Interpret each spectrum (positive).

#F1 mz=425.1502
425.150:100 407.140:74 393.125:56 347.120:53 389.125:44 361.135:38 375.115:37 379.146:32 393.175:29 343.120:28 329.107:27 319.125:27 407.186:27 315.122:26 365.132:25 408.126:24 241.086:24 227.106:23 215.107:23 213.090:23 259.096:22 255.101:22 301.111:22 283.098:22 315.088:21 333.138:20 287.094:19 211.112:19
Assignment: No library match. Ranked ion formulas (unconfirmed): C21H26N2NaO4S+ (85% of fragment height). Precursor loses H2O to 407.140, CH4O to 393.125, CH2O2 to 379.146, CH2O2 + H2O to 361.135. Retention 2.9 min.

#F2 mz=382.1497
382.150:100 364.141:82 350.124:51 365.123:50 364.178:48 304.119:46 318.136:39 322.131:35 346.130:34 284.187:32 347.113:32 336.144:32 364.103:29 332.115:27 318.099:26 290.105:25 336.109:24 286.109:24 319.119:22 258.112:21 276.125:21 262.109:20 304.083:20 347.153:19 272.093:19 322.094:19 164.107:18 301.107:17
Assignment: The ion is C18H24NO8+. A better scan would help confirm this. Retention 2.8 min.
Fragment ions: 382.150 C18H24NO8+ precursor | 365.123 C18H21O8+ | 350.124 C17H20NO7+ | 347.113 C18H19O7+ | 346.130 C18H20NO6+ | 336.144 C17H22NO6+ | 336.109 C16H18NO7+ | 332.115 C17H18NO6+ | 322.094 C15H16NO7+ | 319.119 C17H19O6+ | 318.099 C16H16NO6+ | 304.119 C16H18NO5+ | 304.083 C15H14NO6+ | 301.107 C17H17O5+ | 286.109 C16H16NO4+ | 276.125 C15H18NO4+ | 272.093 C15H14NO4+ | 258.112 C15H16NO3+ | 164.107 C10H14NO+

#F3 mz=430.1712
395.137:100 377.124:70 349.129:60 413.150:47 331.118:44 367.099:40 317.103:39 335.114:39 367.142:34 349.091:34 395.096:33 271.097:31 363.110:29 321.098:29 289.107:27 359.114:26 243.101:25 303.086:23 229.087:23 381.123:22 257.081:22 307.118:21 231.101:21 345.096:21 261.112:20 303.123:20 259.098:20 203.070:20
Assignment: Ion C19H28NO10+, likely [M+NH4]+ of C19H24O10; structure open. Retention 2.9 min.
Fragment ions: 377.124 C19H21O8+ | 359.114 C19H19O7+ | 349.129 C18H21O7+ | 349.091 C17H17O8+ | 345.096 C18H17O7+ | 335.114 C17H19O7+ | 331.118 C18H19O6+ | 321.098 C16H17O7+ | 317.103 C17H17O6+ | 307.118 C16H19O6+ | 303.123 C17H19O5+ | 303.086 C16H15O6+ | 289.107 C16H17O5+ | 271.097 C16H15O4+ | 261.112 C15H17O4+ | 231.101 C14H15O3+ | 229.087 C14H13O3+ | 203.070 C12H11O3+

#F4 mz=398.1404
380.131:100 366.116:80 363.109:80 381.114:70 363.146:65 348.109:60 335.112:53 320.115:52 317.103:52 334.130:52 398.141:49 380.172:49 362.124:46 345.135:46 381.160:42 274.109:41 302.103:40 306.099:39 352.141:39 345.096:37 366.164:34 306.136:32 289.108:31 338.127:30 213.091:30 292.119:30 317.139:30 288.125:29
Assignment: Reads as metal adduct ion. Retention 2.8 min.

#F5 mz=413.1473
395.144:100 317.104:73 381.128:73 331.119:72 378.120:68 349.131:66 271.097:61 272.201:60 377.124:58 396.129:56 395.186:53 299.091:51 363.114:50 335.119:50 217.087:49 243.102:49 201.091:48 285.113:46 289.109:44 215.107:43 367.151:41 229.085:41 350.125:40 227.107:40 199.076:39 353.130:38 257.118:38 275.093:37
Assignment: Reads as calcium adduct ion (CaC15H32NO7Cl+). Retention 2.8 min.

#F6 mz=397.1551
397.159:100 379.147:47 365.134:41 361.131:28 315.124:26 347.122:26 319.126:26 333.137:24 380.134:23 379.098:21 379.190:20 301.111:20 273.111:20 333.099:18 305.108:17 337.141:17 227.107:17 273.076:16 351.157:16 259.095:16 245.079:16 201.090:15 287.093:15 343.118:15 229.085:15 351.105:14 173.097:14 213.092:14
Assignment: Reads as calcium adduct ion (CaC15H33O7S+). Retention 2.9 min.

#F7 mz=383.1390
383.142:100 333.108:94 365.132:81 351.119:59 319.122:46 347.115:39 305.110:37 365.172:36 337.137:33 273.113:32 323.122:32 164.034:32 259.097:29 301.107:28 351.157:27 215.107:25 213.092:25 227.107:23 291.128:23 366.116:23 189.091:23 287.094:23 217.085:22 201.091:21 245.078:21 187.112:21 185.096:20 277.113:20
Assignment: Reads as calcium adduct ion (CaC12H29N3O6S+). Retention 2.8 min.

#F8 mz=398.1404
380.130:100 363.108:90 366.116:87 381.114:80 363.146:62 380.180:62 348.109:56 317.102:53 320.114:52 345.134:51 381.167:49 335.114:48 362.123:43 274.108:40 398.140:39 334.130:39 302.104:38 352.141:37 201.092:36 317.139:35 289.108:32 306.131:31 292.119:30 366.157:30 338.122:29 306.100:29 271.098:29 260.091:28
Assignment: Reads as metal adduct ion. Retention 2.8 min.

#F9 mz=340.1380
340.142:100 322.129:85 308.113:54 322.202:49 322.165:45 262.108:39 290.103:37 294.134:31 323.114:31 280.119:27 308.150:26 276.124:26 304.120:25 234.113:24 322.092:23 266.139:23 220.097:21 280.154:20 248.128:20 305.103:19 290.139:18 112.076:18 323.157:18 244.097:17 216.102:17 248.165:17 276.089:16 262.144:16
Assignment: The ion is C16H22NO7+. A better scan would help confirm this. Retention 2.8 min.
Fragment ions: 340.142 C16H22NO7+ precursor | 323.114 C16H19O7+ | 322.129 C16H20NO6+ | 308.113 C15H18NO6+ | 305.103 C16H17O6+ | 294.134 C15H20NO5+ | 290.103 C15H16NO5+ | 280.119 C14H18NO5+ | 276.124 C15H18NO4+ | 266.139 C14H20NO4+ | 262.144 C15H20NO3+ | 262.108 C14H16NO4+ | 248.128 C14H18NO3+ | 244.097 C14H14NO3+ | 234.113 C13H16NO3+ | 220.097 C12H14NO3+ | 216.102 C13H14NO2+ | 112.076 C6H10NO+

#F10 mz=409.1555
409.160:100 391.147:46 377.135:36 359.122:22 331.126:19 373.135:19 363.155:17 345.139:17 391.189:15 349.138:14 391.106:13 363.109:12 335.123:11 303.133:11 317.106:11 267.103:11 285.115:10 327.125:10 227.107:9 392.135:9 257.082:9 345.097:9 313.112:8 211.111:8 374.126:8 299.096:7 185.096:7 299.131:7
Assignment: Reads as calcium adduct ion (CaC14H31N3O6S+). Retention 2.8 min.

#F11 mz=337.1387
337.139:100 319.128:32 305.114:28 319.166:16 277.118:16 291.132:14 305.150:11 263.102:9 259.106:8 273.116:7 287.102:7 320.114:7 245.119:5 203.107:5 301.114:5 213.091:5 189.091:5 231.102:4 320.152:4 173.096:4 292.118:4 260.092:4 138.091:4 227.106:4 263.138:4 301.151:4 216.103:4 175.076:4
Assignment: Best ion formula, uncertain: C16H21N2O6+. Retention 2.8 min.
Fragment ions: 337.139 C16H21N2O6+ precursor | 320.114 C16H18NO6+ | 319.128 C16H19N2O5+ | 305.114 C15H17N2O5+ | 292.118 C15H18NO5+ | 287.102 C15H15N2O4+ | 277.118 C14H17N2O4+ | 263.102 C13H15N2O4+ | 260.092 C14H14NO4+ | 259.106 C11H17NO6+• | 231.102 C14H15O3+ | 227.106 C15H15O2+ | 216.103 C13H14NO2+ | 213.091 C14H13O2+ | 203.107 C13H15O2+ | 189.091 C12H13O2+ | 175.076 C11H11O2+ | 173.096 C12H13O+ | 138.091 C8H12NO+

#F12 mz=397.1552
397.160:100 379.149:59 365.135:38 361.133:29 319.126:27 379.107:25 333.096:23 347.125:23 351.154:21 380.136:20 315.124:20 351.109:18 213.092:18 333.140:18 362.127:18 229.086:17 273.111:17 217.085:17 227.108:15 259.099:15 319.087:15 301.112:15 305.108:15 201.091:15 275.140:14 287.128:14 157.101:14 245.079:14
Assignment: Reads as calcium adduct ion (CaC15H33O7S+). Retention 2.8 min.

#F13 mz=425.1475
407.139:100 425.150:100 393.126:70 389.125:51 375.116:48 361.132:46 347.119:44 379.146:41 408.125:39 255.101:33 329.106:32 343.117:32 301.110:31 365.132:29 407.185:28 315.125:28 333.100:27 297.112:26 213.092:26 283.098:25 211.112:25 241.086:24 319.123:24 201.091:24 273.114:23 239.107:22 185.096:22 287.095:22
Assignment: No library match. No formula scored well. Precursor loses 2 H2O to 389.125, CH2O2 + H2O to 361.132. Retention 2.8 min.

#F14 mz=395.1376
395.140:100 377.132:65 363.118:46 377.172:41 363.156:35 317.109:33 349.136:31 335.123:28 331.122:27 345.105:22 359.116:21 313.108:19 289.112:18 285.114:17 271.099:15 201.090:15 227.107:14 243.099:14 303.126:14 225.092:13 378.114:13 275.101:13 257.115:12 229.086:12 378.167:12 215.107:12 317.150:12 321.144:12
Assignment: Reads as calcium adduct ion (CaC13H29N3O6S+). Retention 2.8 min.

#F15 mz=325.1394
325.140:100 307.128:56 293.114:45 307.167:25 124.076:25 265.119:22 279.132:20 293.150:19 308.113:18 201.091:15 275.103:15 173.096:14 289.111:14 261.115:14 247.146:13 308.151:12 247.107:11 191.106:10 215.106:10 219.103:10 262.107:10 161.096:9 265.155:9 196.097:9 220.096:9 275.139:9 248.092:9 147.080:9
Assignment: Best ion formula, uncertain: C15H21N2O6+. Retention 2.8 min.
Fragment ions: 325.140 C15H21N2O6+ precursor | 308.113 C15H18NO6+ | 307.128 C15H19N2O5+ | 293.114 C14H17N2O5+ | 275.103 C14H15N2O4+ | 265.119 C13H17N2O4+ | 262.107 C14H16NO4+ | 248.092 C13H14NO4+ | 247.107 C13H15N2O3+ | 220.096 C12H14NO3+ | 219.103 C13H15O3+ | 215.106 C14H15O2+ | 201.091 C13H13O2+ | 196.097 C10H14NO3+ | 191.106 C12H15O2+ | 173.096 C12H13O+ | 161.096 C11H13O+ | 147.080 C10H11O+ | 124.076 C7H10NO+

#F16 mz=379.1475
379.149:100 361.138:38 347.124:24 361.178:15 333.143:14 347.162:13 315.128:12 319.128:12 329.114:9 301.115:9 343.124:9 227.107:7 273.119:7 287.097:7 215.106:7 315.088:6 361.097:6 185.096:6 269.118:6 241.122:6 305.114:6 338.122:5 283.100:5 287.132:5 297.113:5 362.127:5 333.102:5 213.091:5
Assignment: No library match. No formula scored well. Precursor loses H2O to 361.138, CH2O2 to 333.143, C2H4O2 to 319.128. Retention 2.8 min.

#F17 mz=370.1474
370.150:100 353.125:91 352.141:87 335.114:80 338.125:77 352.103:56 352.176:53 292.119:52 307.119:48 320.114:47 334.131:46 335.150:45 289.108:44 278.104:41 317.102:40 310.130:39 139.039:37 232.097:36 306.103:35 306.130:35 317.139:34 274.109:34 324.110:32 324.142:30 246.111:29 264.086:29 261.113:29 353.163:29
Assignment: The ion is C17H24NO8+. Retention 2.9 min.
Fragment ions: 370.150 C17H24NO8+ precursor | 338.125 C16H20NO7+ | 335.114 C17H19O7+ | 320.114 C16H18NO6+ | 317.102 C17H17O6+ | 310.130 C15H20NO6+ | 307.119 C16H19O6+ | 292.119 C15H18NO5+ | 289.108 C16H17O5+ | 278.104 C14H16NO5+ | 274.109 C15H16NO4+ | 264.086 C13H14NO5+ | 261.113 C15H17O4+ | 232.097 C13H14NO3+ | 139.039 C7H7O3+

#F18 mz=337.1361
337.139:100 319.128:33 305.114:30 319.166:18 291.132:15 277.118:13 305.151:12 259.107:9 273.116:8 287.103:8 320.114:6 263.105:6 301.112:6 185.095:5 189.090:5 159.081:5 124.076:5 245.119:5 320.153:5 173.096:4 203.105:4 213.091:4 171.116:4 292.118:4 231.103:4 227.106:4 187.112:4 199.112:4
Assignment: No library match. No formula scored well. Low-mass fragments fit 171.116 C13H15+, 124.076 C7H10NO+. Retention 2.8 min.

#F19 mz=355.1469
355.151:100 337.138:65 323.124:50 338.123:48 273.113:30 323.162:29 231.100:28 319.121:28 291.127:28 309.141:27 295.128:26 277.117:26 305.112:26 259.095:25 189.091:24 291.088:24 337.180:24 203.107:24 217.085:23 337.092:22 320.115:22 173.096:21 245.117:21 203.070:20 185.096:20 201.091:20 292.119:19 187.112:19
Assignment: Reads as calcium adduct ion (CaC13H31O6S+). A better scan would help confirm this. Retention 2.8 min.

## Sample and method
Source given for the study: environmental samples
Instrument: Q Exactive
Study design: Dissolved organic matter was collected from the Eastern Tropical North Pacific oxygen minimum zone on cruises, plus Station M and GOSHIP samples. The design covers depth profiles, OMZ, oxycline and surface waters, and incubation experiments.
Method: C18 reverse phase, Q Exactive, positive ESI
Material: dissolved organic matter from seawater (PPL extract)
Setting: Station M
Extract: solid phase extraction (PPL), methanol
Data set: Lab ETNP 2017 and 2018
Tags: DOM, marine metabolomes
